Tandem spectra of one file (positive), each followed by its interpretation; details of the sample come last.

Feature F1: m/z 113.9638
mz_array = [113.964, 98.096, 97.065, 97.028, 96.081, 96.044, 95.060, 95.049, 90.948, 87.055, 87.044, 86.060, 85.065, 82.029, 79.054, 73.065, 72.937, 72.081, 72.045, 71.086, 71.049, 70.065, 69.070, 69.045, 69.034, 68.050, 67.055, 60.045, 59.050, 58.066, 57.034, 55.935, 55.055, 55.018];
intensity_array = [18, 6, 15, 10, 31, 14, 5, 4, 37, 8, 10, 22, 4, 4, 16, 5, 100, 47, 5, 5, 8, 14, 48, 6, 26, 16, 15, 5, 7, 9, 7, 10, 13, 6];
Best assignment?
Likely iron adduct ion: FeC2H4NO+. This scan alone may not settle the call. (p = 0.95). Retention time: 80 s.

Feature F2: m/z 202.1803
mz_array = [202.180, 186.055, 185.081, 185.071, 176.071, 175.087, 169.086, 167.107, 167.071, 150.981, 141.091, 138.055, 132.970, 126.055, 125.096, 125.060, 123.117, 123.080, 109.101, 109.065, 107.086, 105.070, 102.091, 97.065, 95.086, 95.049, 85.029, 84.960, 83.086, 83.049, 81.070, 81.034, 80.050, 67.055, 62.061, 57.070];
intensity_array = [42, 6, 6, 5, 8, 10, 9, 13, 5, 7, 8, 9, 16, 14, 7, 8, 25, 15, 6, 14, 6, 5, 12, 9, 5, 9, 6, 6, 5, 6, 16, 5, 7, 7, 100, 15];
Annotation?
Likely formula C11H23NO2 ([M+H]+, ion C11H24NO2+). (p = 0.85). Retention time: 81 s.
Structure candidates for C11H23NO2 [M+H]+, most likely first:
4-Hydroxy-1-(2-hydroxyethyl)-2,2,6,6-tetramethylpiperidine, CC1(C)CC(O)CC(C)(C)N1CCO (21%)
N-(2-hydroxyethyl)nonanamide, CCCCCCCCC(=O)NCCO (7%)
none of these (72%)
Peak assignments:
m/z 57.070 C4H9+ (loss of C7H15NO2)
m/z 62.061 C2H8NO+ (loss of C9H16O)
m/z 67.055 C5H7+ (loss of C6H17NO2)
m/z 80.050 C5H6N+ (loss of C6H18O2)
m/z 81.034 C5H5O+ (loss of C6H19NO)
m/z 81.070 C6H9+ (loss of C5H15NO2)
m/z 83.049 C5H7O+ (loss of C6H17NO)
m/z 83.086 C6H11+ (loss of C5H13NO2)
m/z 85.029 C4H5O2+ (loss of C7H19N)
m/z 95.049 C6H7O+ (loss of C5H17NO)
m/z 95.086 C7H11+ (loss of C4H13NO2)
m/z 97.065 C6H9O+ (loss of C5H15NO)
m/z 102.091 C5H12NO+ (loss of C6H12O)
m/z 105.070 C8H9+ (loss of C3H15NO2)
m/z 107.086 C8H11+ (loss of C3H13NO2)
m/z 109.065 C7H9O+ (loss of C4H15NO)
m/z 109.101 C8H13+ (loss of C3H11NO2)
m/z 123.117 C9H15+ (loss of C2H9NO2)
m/z 125.096 C8H13O+ (loss of C3H11NO)
m/z 202.180 C11H24NO2+ (precursor)

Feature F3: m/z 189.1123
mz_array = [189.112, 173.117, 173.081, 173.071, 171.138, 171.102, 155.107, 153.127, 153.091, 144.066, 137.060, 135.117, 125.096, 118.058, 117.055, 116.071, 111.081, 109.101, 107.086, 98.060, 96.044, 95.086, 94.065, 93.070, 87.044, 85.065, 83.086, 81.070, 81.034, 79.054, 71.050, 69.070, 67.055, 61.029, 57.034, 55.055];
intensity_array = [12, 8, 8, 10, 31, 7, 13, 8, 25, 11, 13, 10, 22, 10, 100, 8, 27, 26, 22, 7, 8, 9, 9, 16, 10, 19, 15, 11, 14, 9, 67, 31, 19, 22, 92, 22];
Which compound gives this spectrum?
Likely formula C9H16O4 ([M+H]+, ion C9H17O4+). (p = 0.75). Retention time: 82 s.
Peak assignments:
m/z 55.055 C4H7+ (loss of C5H10O4)
m/z 57.034 C3H5O+ (loss of C6H12O3)
m/z 61.029 C2H5O2+ (loss of C7H12O2)
m/z 67.055 C5H7+ (loss of C4H10O4)
m/z 69.070 C5H9+ (loss of C4H8O4)
m/z 71.050 C4H7O+ (loss of C5H10O3)
m/z 79.054 C6H7+ (loss of C3H10O4)
m/z 81.034 C5H5O+ (loss of C4H12O3)
m/z 81.070 C6H9+ (loss of C3H8O4)
m/z 83.086 C6H11+ (loss of C3H6O4)
m/z 85.065 C5H9O+ (loss of C4H8O3)
m/z 87.044 C4H7O2+ (loss of C5H10O2)
m/z 93.070 C7H9+ (loss of C2H8O4)
m/z 95.086 C7H11+ (loss of C2H6O4)
m/z 107.086 C8H11+ (loss of CH6O4)
m/z 109.101 C8H13+ (loss of CH4O4)
m/z 111.081 C7H11O+ (loss of C2H6O3)
m/z 117.055 C5H9O3+ (loss of C4H8O)
m/z 125.096 C8H13O+ (loss of CH2O2 + H2O)
m/z 137.060 C8H9O2+ (loss of CH8O2)
m/z 153.091 C9H13O2+ (loss of 2 H2O)
m/z 171.102 C9H15O3+ (loss of H2O)
m/z 173.081 C8H13O4+ (loss of CH4)
m/z 189.112 C9H17O4+ (precursor)

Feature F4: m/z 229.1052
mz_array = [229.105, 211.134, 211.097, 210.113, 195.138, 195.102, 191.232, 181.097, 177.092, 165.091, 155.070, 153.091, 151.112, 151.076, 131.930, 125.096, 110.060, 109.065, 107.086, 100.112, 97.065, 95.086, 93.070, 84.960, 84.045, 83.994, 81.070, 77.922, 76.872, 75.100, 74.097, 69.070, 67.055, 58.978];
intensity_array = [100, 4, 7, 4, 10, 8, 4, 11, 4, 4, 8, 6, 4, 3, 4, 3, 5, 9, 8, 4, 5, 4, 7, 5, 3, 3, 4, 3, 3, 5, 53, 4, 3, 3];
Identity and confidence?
Tentative composition C9H18NaO5+. The call may need more than this one scan. Retention time: 83 s.

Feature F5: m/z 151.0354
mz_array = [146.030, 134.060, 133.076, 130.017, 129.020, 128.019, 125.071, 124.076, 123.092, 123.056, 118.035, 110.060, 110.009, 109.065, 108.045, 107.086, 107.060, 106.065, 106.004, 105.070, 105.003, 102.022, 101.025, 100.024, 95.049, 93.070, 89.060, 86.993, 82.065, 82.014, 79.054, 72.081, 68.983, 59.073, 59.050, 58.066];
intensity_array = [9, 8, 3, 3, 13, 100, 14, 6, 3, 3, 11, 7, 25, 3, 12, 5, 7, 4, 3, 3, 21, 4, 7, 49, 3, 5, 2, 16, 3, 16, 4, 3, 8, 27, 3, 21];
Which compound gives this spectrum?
No confident formula. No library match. Retention time: 84 s.

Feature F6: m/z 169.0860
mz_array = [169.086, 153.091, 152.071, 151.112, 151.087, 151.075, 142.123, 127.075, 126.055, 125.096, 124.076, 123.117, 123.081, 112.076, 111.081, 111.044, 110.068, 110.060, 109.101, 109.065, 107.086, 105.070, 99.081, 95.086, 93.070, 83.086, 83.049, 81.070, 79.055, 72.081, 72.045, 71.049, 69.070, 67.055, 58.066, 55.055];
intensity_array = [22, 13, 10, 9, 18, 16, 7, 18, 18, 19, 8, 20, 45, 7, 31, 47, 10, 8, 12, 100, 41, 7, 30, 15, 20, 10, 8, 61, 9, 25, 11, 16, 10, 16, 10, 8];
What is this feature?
Likely formula C9H12O3 ([M+H]+, ion C9H13O3+). This scan alone may not settle the call. (p = 0.73). Retention time: 85 s.
Peak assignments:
m/z 55.055 C4H7+ (loss of C5H6O3)
m/z 67.055 C5H7+ (loss of C4H6O3)
m/z 69.070 C5H9+ (loss of C4H4O3)
m/z 71.049 C4H7O+ (loss of C5H6O2)
m/z 79.055 C6H7+ (loss of C3H6O3)
m/z 81.070 C6H9+ (loss of C3H4O3)
m/z 83.049 C5H7O+ (loss of C4H6O2)
m/z 83.086 C6H11+ (loss of C3H2O3)
m/z 93.070 C7H9+ (loss of C2H4O3)
m/z 95.086 C7H11+ (loss of C2H2O3)
m/z 99.081 C6H11O+ (loss of C3H2O2)
m/z 105.070 C8H9+ (loss of CH2O2 + H2O)
m/z 107.086 C8H11+ (loss of CH2O3)
m/z 109.065 C7H9O+ (loss of C2H4O2)
m/z 111.044 C6H7O2+ (loss of C3H6O)
m/z 111.081 C7H11O+ (loss of C2H2O2)
m/z 123.081 C8H11O+ (loss of CH2O2)
m/z 125.096 C8H13O+ (loss of CO2)
m/z 127.075 C7H11O2+ (loss of C2H2O)
m/z 151.075 C9H11O2+ (loss of H2O)
m/z 169.086 C9H13O3+ (precursor)

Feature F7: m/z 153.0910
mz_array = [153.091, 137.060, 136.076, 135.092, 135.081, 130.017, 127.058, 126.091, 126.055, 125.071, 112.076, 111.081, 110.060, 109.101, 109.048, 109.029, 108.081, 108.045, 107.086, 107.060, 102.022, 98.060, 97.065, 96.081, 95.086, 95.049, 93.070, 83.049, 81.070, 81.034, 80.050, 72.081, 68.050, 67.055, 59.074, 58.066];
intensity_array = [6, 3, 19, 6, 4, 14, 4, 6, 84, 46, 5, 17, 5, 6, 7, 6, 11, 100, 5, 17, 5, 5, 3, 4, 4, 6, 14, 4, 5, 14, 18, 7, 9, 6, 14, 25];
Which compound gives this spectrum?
Likely formula C9H12O2 ([M+H]+, ion C9H13O2+). Much of the strong signal is not assigned to this ion. Retention time: 86 s.

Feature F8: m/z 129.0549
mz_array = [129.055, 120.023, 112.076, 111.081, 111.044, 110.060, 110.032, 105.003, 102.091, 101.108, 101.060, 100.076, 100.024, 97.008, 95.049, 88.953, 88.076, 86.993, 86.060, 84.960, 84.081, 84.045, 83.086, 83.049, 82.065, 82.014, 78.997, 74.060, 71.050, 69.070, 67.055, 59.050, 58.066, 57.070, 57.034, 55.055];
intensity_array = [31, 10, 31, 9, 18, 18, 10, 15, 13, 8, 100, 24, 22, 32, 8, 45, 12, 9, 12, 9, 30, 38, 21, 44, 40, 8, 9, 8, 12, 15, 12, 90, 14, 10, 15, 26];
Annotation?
Neutral losses: H2O to 111.044, CO to 101.060, CH2O2 to 83.049, C2H2O3 to 55.055. Fragments with one fitting formula: 111.044 C6H7O2+, 101.060 C5H9O2+, 95.049 C6H7O+, 84.045 C4H6NO+, 83.049 C5H7O+, 71.050 C4H7O+, 69.070 C5H9+, 67.055 C5H7+, 59.050 C3H7O+, 57.070 C4H9+. Possible markers: 84.045 (glutamate or glutamine fragment). No confident formula. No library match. Retention time: 87 s.

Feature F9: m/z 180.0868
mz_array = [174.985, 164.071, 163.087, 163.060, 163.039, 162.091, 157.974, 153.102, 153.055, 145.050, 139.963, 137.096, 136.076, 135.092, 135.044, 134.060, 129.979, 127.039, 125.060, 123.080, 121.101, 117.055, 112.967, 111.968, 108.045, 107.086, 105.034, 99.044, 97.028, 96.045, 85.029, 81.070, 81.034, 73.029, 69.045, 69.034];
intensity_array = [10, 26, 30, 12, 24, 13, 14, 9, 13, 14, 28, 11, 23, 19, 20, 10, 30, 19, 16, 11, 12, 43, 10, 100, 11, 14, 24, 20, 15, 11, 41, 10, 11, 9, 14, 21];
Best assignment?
Tentative composition C6H14NO5+. Much of the strong signal is not assigned to this ion. Retention time: 87 s.

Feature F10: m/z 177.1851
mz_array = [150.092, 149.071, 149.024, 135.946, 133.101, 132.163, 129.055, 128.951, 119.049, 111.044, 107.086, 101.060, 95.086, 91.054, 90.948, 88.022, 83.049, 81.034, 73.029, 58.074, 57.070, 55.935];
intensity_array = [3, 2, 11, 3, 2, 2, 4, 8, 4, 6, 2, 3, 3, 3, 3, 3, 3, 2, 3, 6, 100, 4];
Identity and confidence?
Tentative composition C10H25O2+. (p = 0.71). Retention time: 88 s.
Structure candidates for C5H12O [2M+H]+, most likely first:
Methyl tert-butyl ether, COC(C)(C)C (30%)
none of these (70%)
Peak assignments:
m/z 57.070 C4H9+ (loss of C6H16O2)

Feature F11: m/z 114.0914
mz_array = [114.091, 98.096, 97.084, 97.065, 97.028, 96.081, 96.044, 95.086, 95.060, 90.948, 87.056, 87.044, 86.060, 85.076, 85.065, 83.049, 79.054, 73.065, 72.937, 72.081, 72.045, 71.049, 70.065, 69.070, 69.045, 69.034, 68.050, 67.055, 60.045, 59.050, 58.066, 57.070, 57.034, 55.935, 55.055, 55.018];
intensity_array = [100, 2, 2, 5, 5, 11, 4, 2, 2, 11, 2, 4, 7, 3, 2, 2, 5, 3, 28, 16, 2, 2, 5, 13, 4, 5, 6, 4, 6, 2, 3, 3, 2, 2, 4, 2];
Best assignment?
Likely formula C6H11NO ([M+H]+, ion C6H12NO+). (p = 0.79). Retention time: 89 s.
Structure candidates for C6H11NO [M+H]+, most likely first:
Caprolactam, OC1=NCCCCC1 (13%)
3-iminohexan-2-one, CCCC(=N)C(C)=O (5%)
none of these (82%)
Peak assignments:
m/z 55.018 C3H3O+ (loss of C3H9N)
m/z 55.055 C4H7+ (loss of C2H5NO)
m/z 57.034 C3H5O+ (loss of C3H7N)
m/z 57.070 C4H9+ (loss of C2H3NO)
m/z 58.066 C3H8N+ (loss of C3H4O)
m/z 59.050 C3H7O+ (loss of C3H5N)
m/z 60.045 C2H6NO+ (loss of C4H6)
m/z 67.055 C5H7+ (loss of CH5NO)
m/z 68.050 C4H6N+ (loss of C2H6O)
m/z 69.034 C4H5O+ (loss of C2H7N)
m/z 69.070 C5H9+ (loss of CH3NO)
m/z 70.065 C4H8N+ (loss of C2H4O)
m/z 71.049 C4H7O+ (loss of C2H5N)
m/z 72.045 C3H6NO+ (loss of C3H6)
m/z 72.081 C4H10N+ (loss of C2H2O)
m/z 73.065 C4H9O+ (loss of C2H3N)
m/z 79.054 C6H7+ (loss of H2O + NH3)
m/z 83.049 C5H7O+ (loss of CH5N)
m/z 85.065 C5H9O+ (loss of CH3N)
m/z 86.060 C4H8NO+ (loss of C2H4)
m/z 96.081 C6H10N+ (loss of H2O)
m/z 97.065 C6H9O+ (loss of NH3)
m/z 114.091 C6H12NO+ (precursor)

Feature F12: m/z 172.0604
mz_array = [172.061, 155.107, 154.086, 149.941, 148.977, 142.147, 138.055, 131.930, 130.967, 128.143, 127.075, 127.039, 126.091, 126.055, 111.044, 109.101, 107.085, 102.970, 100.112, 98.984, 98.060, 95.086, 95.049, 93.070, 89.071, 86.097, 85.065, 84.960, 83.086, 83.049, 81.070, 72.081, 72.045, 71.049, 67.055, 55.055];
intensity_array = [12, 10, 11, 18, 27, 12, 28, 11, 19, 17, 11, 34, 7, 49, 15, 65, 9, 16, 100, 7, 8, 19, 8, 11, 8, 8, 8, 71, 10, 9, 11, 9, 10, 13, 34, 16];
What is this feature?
Composition C7H10NO4+; not identified further. This scan alone may not settle the call. Much of the strong signal is not assigned to this ion. Retention time: 91 s.

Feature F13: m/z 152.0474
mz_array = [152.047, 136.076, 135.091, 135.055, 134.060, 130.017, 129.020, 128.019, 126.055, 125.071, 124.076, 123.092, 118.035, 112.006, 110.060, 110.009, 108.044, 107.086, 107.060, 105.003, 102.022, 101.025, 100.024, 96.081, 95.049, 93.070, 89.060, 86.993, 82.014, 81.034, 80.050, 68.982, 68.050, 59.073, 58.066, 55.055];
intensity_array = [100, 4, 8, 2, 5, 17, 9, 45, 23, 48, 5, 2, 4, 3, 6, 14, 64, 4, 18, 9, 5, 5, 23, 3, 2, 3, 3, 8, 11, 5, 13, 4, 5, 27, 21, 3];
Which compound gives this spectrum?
Tentative composition C6H11KNO+. This ion alone may not settle the call. Much of the strong signal is not assigned to this ion. Retention time: 95 s.

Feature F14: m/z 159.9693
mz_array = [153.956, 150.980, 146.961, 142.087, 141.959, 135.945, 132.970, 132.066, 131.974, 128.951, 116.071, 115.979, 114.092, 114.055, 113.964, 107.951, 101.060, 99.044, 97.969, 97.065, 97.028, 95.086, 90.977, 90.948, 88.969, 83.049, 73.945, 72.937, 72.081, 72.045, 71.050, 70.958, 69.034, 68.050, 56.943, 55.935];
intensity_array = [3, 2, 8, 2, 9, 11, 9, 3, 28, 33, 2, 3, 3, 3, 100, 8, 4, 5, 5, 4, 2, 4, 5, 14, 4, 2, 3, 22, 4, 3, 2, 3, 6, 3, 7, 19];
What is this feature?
Likely inorganic or metal-containing ion. (p = 0.80). Retention time: 96 s.

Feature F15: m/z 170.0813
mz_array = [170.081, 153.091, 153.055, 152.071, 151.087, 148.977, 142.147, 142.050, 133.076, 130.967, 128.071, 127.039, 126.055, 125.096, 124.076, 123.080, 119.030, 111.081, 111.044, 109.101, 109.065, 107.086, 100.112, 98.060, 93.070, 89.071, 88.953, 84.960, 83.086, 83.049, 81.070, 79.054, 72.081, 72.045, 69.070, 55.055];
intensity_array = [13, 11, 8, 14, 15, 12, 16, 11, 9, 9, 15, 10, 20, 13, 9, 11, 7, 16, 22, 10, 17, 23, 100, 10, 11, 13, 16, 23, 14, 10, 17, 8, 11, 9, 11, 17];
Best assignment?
Tentative composition C8H12NO3+. Retention time: 96 s.

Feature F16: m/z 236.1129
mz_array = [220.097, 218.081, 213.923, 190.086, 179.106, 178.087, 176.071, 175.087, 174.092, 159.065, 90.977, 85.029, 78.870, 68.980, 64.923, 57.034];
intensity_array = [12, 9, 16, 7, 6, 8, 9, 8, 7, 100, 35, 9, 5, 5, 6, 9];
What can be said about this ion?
[M+NH4]+ of C9H14O6, probably triacetin, CC(=O)OCC(COC(C)=O)OC(C)=O. This scan alone may not settle the call. (p = 0.80). Retention time: 100 s.
Structure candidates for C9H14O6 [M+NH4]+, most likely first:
triacetin, CC(=O)OCC(COC(C)=O)OC(C)=O (80%)
none of these (20%)
Peak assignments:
m/z 57.034 C3H5O+ (loss of C6H13NO5)
m/z 85.029 C4H5O2+ (loss of C5H13NO4)
m/z 159.065 C7H11O4+ (loss of C2H7NO2)

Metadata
Source: Homo sapiens
Instrument: Q Exactive
Material: human milk
